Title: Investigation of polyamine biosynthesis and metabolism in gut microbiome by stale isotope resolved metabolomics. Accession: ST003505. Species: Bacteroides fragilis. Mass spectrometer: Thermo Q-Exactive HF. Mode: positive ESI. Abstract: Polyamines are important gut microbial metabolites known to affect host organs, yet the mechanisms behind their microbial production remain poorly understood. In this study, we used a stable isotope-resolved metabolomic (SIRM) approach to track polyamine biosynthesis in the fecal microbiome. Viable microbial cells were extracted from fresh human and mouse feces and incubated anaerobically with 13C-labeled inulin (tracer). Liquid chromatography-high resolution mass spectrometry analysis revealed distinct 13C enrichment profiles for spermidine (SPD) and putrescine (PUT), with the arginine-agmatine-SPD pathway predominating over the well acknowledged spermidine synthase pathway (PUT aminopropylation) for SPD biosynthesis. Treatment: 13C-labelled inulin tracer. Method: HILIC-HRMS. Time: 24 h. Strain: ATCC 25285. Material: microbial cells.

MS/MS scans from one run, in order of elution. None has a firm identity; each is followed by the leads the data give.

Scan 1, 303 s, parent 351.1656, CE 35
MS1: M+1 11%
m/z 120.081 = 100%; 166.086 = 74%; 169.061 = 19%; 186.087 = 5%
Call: C16H23N4O5+; most likely C16H22N4O5 as [M+H]+. No structure assigned.

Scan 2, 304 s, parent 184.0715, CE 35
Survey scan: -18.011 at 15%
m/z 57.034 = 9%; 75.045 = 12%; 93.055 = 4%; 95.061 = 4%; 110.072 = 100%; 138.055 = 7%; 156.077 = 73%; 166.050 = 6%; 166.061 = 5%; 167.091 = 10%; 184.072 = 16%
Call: Main product ions: 156.077 C6H10N3O2+, 110.072 C5H8N3+, 75.045 C3H7O2+. Tentatively 2-formamido-3-(1H-imidazol-5-yl)propanoic acid, O=CNC(Cc1cnc[nH]1)C(=O)O (C7H9N3O3, [M+H]+). Class: Carboxylic acids and derivatives.
Structure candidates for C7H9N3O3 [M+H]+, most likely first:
  2-formamido-3-(1H-imidazol-5-yl)propanoic acid, O=CNC(Cc1cnc[nH]1)C(=O)O 53%
  other 47%

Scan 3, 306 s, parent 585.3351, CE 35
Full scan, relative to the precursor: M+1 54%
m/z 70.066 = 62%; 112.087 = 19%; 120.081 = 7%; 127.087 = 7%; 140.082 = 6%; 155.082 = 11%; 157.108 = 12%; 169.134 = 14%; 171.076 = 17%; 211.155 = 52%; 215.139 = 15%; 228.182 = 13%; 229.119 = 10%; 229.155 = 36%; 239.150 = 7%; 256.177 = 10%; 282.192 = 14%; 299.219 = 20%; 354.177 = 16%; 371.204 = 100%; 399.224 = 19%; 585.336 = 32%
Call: C25H45N8O8+; most likely C25H44N8O8 as [M+H]+. No structure assigned.
Structure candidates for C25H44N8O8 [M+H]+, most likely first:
  CC(C)C(NC(=O)C1CCCN1C(=O)C(CC(=O)O)NC(=O)C(NC(=O)C(N)CCCNC(=N)N)C(C)C)C(=O)O (in silico) 16%
  other 84%

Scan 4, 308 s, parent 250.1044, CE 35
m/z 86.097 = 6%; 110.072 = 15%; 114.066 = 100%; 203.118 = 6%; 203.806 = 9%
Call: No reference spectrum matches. Formula: undetermined. By mass alone: 114.066 C4H8N3O+, 110.072 C5H8N3+, 86.097 C5H12N+. Possible markers: 110.072 (histidine immonium).

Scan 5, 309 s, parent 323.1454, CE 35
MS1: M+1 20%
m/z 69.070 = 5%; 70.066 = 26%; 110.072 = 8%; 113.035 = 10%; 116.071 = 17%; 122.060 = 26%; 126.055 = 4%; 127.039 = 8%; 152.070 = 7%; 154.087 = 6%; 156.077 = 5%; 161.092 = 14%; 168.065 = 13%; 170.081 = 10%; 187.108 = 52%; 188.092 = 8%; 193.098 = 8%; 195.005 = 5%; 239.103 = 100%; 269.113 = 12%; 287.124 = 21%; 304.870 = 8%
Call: C12H23N2O8+; most likely C12H22N2O8 as [M+H]+. No structure assigned.

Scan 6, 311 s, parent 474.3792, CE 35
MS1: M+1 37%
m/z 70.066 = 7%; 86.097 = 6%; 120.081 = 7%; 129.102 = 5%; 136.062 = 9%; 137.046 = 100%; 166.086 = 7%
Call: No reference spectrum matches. Formula: undetermined. By mass alone: 137.046 C5H5N4O+, 136.062 C5H6N5+, 129.102 C6H13N2O+, 120.081 C8H10N+, 86.097 C5H12N+, 70.066 C4H8N+.

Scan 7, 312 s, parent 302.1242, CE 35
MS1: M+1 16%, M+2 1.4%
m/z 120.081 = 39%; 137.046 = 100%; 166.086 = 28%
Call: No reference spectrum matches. Ranked ion formulas (unconfirmed): C14H16N5O3+ (score 0.87, explains 88%). If right, neutral C14H15N5O3, [M+H]+. By mass alone: 137.046 C5H5N4O+, 120.081 C8H10N+. Possible markers: 120.081 (phenylalanine immonium).

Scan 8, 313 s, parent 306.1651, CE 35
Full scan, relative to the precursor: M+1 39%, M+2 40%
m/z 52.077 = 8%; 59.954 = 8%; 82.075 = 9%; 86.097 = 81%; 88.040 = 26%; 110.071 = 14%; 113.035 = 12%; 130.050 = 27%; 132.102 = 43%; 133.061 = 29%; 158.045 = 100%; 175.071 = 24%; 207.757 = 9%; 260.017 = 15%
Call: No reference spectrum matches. Formula: undetermined. By mass alone: 132.102 C6H14NO2+, 130.050 C5H8NO3+, 113.035 C4H5N2O2+, 110.071 C5H8N3+, 88.040 C3H6NO2+, 86.097 C5H12N+. Possible markers: 86.097 (leucine or isoleucine immonium).

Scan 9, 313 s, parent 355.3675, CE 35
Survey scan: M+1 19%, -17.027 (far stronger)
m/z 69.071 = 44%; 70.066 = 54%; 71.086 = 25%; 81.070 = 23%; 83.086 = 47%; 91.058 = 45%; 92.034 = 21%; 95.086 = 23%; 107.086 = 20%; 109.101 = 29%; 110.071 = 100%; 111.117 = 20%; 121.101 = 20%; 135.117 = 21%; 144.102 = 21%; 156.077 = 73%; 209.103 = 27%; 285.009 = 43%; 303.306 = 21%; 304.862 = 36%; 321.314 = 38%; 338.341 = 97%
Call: Composition C22H47N2O+; not identified further. A better scan would help confirm this.

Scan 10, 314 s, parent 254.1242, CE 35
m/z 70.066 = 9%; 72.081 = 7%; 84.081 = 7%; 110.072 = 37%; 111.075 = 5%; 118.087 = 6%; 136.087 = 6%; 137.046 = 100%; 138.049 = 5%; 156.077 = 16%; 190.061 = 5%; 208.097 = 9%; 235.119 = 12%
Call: Tentatively Didanosine, O=c1nc[nH]c2c1ncn2C1CCC(CO)O1 (C10H12N4O3, [M+NH4]+).
Structure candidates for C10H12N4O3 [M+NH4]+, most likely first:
  Didanosine, O=c1nc[nH]c2c1ncn2C1CCC(CO)O1 52%
  other 48%

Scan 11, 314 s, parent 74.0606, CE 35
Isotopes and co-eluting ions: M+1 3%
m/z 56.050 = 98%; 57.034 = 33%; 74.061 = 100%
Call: Assigned ions: 57.034 C3H5O+, 56.050 C3H6N+. Tentative composition C3H8NO+.
Structure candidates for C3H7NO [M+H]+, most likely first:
  2-aminoprop-2-en-1-ol, C=C(N)CO 15%
  N-Methylacetamide, CNC(C)=O 11%
  Propanamide, CCC(N)=O 9%
  3-aminoprop-2-en-1-ol, NC=CCO 8%
  Aminoacetone, CC(=O)CN 7%
  other 50%

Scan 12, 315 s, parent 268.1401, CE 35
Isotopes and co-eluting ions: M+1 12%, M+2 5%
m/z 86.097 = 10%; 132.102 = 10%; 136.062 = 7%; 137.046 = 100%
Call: Assigned ions: 137.046 C5H5N4O+, 136.062 C5H6N5+, 132.102 C6H14NO2+, 86.097 C5H12N+. C11H18N5O3+; most likely C11H17N5O3 as [M+H]+. No structure assigned. Class: Carboxylic acids and derivatives.

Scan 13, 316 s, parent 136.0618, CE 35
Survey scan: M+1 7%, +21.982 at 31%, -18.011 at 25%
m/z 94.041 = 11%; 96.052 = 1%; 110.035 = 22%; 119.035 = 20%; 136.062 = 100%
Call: Composition C5H6N5+; not identified further.

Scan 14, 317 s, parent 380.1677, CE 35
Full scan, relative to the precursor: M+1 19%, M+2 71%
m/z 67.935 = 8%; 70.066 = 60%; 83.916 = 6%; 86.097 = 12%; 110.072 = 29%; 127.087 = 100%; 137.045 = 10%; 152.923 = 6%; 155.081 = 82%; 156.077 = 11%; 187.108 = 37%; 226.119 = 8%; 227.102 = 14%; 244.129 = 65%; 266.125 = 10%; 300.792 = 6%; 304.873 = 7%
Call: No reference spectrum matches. Ranked ion formulas (unconfirmed): C15H22N7O5+ (score 0.09, explains 84%). By mass alone: 156.077 C6H10N3O2+, 127.087 C6H11N2O+, 110.072 C5H8N3+, 86.097 C5H12N+, 70.066 C4H8N+. Possible markers: 110.072 (histidine immonium), 70.066 (proline immonium).

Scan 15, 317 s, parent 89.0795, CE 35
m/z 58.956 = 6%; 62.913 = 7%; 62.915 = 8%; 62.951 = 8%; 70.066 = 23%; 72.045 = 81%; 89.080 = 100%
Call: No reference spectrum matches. Formula: undetermined. The spectrum may be mixed.

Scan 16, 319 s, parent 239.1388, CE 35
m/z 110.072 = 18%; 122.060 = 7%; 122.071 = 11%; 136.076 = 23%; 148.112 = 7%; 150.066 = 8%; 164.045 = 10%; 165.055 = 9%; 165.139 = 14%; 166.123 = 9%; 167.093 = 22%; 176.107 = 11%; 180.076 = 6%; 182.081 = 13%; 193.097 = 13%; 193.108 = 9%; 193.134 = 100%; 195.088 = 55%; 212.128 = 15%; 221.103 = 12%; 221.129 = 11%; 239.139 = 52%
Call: Fragments: 212.128 C11H18NO3+, 193.134 C11H17N2O+, 193.097 C10H13N2O2+, 182.081 C9H12NO3+, 165.139 C10H17N2+, 136.076 C8H10NO+. Likely NCCCNC(Cc1ccc(O)cc1)C(=O)O or a close isomer (C12H18N2O3, [M+H]+). The spectrum may be mixed.
Structure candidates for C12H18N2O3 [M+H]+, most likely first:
  NCCCNC(Cc1ccc(O)cc1)C(=O)O 41%
  other 59%

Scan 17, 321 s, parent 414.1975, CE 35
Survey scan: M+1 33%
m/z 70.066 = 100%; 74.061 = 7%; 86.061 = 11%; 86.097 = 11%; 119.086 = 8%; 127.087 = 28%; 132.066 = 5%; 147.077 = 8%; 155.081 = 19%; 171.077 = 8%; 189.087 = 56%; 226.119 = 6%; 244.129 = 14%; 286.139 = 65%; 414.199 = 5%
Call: C17H28N5O7+; most likely C17H27N5O7 as [M+H]+. No structure assigned.

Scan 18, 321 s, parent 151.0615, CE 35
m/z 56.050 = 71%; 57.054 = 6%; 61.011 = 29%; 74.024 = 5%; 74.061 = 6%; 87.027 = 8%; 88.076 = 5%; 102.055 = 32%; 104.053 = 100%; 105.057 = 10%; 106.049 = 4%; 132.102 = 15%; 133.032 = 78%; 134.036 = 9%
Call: [M+H]+ of C5H11NO2S, probably Methionine, CSCCC(N)C(=O)O. Class: Carboxylic acids and derivatives. The selected precursor is its M+1 isotope peak.

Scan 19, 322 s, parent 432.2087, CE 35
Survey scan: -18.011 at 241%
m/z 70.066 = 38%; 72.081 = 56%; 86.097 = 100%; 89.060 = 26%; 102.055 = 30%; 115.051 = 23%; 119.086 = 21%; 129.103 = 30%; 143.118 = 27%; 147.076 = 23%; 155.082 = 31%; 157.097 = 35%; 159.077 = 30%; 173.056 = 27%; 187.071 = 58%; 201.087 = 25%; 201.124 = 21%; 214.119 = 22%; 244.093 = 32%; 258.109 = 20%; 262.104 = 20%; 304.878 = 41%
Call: Tentative composition C17H30N5O8+. This ion alone may not settle the call.

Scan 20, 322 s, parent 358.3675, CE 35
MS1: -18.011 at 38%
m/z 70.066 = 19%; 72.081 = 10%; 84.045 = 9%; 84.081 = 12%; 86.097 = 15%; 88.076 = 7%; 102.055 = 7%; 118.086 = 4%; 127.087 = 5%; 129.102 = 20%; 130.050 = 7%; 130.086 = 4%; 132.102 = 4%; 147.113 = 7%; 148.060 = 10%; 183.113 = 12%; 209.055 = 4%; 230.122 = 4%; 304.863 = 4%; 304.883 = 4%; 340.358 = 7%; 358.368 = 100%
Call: Tentative composition C22H48NO2+. A better scan would help confirm this.

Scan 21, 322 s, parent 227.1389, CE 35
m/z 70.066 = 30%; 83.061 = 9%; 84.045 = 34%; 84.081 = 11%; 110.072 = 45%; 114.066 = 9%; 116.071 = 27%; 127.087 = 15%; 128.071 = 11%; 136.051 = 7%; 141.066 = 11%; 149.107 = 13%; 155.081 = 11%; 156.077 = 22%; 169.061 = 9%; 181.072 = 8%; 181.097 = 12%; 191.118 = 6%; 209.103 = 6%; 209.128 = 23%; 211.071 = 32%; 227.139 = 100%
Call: Fragments: 116.071 C5H10NO2+, 84.045 C4H6NO+, 70.066 C4H8N+. Tentative composition C11H19N2O3+.

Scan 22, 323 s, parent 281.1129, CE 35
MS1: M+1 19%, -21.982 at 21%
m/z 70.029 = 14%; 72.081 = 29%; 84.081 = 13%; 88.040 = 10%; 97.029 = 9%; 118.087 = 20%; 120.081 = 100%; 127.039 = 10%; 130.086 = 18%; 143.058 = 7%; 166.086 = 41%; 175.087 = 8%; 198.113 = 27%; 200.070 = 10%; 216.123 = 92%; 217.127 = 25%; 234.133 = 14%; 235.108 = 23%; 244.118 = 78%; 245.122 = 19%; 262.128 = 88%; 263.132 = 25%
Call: Main product ions: 166.086 C9H12NO2+, 120.081 C8H10N+, 72.081 C4H10N+. Likely Asp-Phe, NC(CC(=O)O)C(=O)NC(Cc1ccccc1)C(=O)O or a close isomer (C13H16N2O5, [M+H]+). Some main peaks are unassigned, so the spectrum may be mixed.
